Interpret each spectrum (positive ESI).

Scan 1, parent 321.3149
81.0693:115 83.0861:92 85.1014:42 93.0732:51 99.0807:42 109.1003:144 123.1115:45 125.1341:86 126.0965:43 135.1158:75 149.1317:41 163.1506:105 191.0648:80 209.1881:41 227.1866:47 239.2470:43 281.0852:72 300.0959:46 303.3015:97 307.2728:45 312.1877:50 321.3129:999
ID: By mass alone: 99.0807 C6H11O+, 85.1014 C6H13+, 83.0861 C6H11+, 81.0693 C6H9+. It comes off at 11.3 min.

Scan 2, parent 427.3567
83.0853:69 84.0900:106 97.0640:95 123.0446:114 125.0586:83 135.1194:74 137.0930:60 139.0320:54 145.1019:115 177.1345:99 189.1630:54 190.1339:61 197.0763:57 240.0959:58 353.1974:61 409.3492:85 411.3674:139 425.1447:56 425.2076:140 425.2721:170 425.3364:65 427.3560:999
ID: Tentative composition C29H47O2+. It comes off at 11.3 min.

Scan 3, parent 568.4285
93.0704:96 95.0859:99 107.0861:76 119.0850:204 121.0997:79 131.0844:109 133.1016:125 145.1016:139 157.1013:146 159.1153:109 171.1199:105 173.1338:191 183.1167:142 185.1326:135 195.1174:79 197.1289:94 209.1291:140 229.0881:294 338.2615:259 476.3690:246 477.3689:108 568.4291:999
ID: By mass alone: 157.1013 C12H13+, 145.1016 C11H13+, 133.1016 C10H13+, 119.0850 C9H11+, 107.0861 C8H11+, 95.0859 C7H11+, 93.0704 C7H9+. It comes off at 11.3 min.

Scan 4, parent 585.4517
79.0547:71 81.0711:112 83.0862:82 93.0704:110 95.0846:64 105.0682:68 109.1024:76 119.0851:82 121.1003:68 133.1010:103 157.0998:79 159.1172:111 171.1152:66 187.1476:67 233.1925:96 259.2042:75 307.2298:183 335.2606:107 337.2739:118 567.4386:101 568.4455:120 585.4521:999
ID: Ion formula C37H61O5+; adduct and structure open. It comes off at 11.4 min.

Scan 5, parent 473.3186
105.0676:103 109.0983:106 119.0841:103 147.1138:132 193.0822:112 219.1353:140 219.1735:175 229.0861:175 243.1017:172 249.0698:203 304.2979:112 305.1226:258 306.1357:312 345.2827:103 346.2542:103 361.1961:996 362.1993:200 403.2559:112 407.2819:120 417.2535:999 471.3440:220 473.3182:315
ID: Ion formula C29H46O3P+; adduct and structure open. A better scan would help confirm this. It comes off at 11.4 min.

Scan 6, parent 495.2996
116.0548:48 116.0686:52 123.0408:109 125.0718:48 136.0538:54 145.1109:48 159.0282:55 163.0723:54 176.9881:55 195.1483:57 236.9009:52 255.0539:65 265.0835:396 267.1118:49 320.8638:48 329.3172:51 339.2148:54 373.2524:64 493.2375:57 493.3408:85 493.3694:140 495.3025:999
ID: Ion formula C29H45NaO3P+; adduct and structure open. Another ion of the same compound would help confirm this. It comes off at 11.4 min.

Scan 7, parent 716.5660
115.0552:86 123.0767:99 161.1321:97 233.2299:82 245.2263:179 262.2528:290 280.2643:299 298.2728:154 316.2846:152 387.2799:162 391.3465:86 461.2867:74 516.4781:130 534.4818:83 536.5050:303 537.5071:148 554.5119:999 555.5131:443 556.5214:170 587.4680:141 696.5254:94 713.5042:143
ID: Tentatively the lipid HexCer 34:1;O3 (C40H77NO9, [M+H]+). Estimated probability 0.58. It comes off at 11.4 min.
Assigned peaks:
  161.1321: C12H17+
  245.2263: C18H29+
  262.2528: C18H32N+
  280.2643: C18H34NO+
  298.2728: C18H36NO2+
  316.2846: C18H38NO3+
  536.5050: C34H66NO3+
  554.5119: C34H68NO4+
  556.5214: C38H68O2+•
  587.4680: C37H63O5+

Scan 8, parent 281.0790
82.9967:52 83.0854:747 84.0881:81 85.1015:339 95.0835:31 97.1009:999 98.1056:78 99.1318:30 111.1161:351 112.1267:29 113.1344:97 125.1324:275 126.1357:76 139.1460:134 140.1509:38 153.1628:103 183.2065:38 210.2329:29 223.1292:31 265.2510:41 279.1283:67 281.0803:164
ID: Tentative composition C15H14NaO4+. Possibly formed in the source. It comes off at 11.4 min.

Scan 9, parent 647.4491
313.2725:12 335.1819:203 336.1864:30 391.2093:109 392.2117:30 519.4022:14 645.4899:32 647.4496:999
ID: Tentative composition C36H64NaO8+. Estimated probability 0.60. It comes off at 11.4 min.
Assigned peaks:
  313.2725: C19H37O3+
  335.1819: C17H28NaO5+
  391.2093: C20H32NaO6+
  647.4496: C36H64NaO8+ (precursor)

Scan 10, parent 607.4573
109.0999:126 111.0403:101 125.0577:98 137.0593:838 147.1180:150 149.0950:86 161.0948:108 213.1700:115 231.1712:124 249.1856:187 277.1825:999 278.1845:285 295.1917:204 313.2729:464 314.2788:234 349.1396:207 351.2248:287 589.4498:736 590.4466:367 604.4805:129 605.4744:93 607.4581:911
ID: Ion formula C36H63O7+; adduct and structure open. A better scan would help confirm this. It comes off at 11.4 min.

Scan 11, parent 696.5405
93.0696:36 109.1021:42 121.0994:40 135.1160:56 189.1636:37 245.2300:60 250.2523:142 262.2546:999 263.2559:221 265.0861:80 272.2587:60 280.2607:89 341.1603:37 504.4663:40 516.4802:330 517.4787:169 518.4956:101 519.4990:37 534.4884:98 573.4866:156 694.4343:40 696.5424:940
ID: Ion formula C40H74NO8+; adduct and structure open. A better scan would help confirm this. It comes off at 11.5 min.

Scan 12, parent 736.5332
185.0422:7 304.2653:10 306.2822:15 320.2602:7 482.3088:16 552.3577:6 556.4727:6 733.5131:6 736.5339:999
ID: Tentative composition C40H75NNaO9+. A better scan would help confirm this. It comes off at 11.5 min.

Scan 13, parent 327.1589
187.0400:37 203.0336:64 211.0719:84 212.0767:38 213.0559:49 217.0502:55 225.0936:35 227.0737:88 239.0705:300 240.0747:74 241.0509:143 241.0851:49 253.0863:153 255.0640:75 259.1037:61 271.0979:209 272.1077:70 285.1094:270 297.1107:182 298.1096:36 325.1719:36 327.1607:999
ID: Ion formula C20H23O4+; adduct and structure open. A better scan would help confirm this. It comes off at 11.5 min.

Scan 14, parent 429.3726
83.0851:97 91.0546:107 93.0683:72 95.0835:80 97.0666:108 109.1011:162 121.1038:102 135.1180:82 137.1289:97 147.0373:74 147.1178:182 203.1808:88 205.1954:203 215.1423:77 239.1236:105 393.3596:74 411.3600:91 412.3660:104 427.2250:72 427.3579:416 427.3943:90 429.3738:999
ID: Ion formula C29H49O2+; adduct and structure open. It comes off at 11.5 min.

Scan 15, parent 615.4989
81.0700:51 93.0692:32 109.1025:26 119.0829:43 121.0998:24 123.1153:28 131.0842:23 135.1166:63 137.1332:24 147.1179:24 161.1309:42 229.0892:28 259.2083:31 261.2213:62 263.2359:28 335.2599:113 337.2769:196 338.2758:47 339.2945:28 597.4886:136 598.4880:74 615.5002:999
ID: Ion formula C39H67O5+; adduct and structure open. A better scan would help confirm this. It comes off at 11.5 min.

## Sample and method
Source: Citrus sinensis
MS platform: maXis 4G
Preparation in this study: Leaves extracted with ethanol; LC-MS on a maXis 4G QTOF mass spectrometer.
Extract: ethanol
Method: maXis 4G LC-MS
Material: leaf
Project: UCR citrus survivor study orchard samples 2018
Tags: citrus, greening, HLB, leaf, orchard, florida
